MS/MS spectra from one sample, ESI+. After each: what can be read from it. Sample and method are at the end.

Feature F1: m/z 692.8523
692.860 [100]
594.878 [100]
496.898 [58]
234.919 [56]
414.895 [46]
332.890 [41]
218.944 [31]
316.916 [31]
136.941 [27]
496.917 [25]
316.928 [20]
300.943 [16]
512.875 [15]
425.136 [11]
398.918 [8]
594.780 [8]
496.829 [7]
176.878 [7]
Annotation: Likely inorganic or metal-containing ion. Elutes at 30 s.

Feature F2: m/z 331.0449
331.044 [100] "C16H11O8+ precursor"
287.056 [34] "C15H11O6+ (loss of CO2)"
225.054 [25] "C14H9O3+"
269.045 [21] "C15H9O5+ (loss of CH2O3)"
270.947 [21]
207.044 [14]
251.036 [9]
181.062 [8]
183.045 [4] "C12H7O2+"
243.066 [4] "C14H11O4+ (loss of C2O4)"
199.075 [4]
195.042 [4]
56.968 [4]
182.013 [3]
271.029 [3]
163.053 [3]
140.003 [3]
179.049 [3] "C13H7O+"
Annotation: Tentative composition C16H11O8+. This scan alone may not settle the call. Elutes at 30 s.
Ranked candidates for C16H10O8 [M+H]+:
2-(2,6-dicarboxyphenyl)benzene-1,3-dicarboxylic acid, O=C(O)c1cccc(C(=O)O)c1-c1c(C(=O)O)cccc1C(=O)O, p=0.10
something else, p=0.90

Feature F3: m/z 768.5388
376.258 [100]
393.285 [70]
768.536 [18] "C42H70N7O6+ precursor"
751.510 [13] "C42H67N6O6+ (loss of NH3)"
Annotation: Tentative composition C42H70N7O6+. Another ion of the same compound would help confirm this. Elutes at 36 s.

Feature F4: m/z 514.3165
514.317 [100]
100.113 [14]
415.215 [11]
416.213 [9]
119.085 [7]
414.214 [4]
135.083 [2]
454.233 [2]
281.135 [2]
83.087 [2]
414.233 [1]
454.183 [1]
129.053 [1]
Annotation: Fragments with one fitting formula: 119.085 C9H11+, 100.113 C6H14N+. Ranked ion formulas (unconfirmed): C27H48NO6S+, score 0.09. Elutes at 39 s.

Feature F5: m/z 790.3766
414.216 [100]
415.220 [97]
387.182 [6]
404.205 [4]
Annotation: Tentative composition C44H56NO12+. Another ion of the same compound would help confirm this. Elutes at 39 s.

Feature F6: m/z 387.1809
105.070 [100] "C8H9+"
387.183 [99] "C22H27O6+ precursor"
331.130 [24]
121.065 [14] "C8H9O+"
175.015 [9]
267.123 [5] "C14H19O5+"
119.049 [4] "C8H7O+"
281.100 [3]
275.065 [3]
147.064 [3]
93.070 [3]
129.055 [2]
79.056 [2]
Annotation: Tentatively Cc1ccc(C2OC3COC(c4ccc(C)cc4)OC3C(C(O)CO)O2)cc1 (C22H26O6, [M+H]+). Elutes at 41 s.
Ranked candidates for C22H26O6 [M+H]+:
Cc1ccc(C2OC3COC(c4ccc(C)cc4)OC3C(C(O)CO)O2)cc1, p=0.51
Cc1ccc(C2OCC(C(O)C(O)C3COC(c4ccc(C)cc4)O3)O2)cc1, p=0.05
something else, p=0.44

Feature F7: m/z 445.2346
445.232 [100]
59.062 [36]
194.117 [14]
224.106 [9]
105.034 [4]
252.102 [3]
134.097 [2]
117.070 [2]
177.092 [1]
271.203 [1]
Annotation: Fragments with one fitting formula: 134.097 C9H12N+, 117.070 C9H9+. Elutes at 42 s.

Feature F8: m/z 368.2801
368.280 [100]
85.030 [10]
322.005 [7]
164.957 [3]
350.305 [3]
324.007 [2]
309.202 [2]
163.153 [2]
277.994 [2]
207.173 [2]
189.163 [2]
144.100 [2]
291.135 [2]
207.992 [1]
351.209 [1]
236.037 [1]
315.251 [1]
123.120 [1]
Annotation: Tentative composition C21H38NO4+. This scan alone may not settle the call. Elutes at 43 s.

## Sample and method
Organism or sample type: Homo sapiens
Study design: Fasted plasma from bipolar disorder patients and healthy controls was profiled by lipidomics after a 7-day diet journaling period. The aim is to find differences in lipid concentrations between bipolar and control subjects while correcting for diet, age, gender and medication.
Clinical group: bipolar disorder (type I)
Material: fasted plasma
Method: positive mode QTOF
Study: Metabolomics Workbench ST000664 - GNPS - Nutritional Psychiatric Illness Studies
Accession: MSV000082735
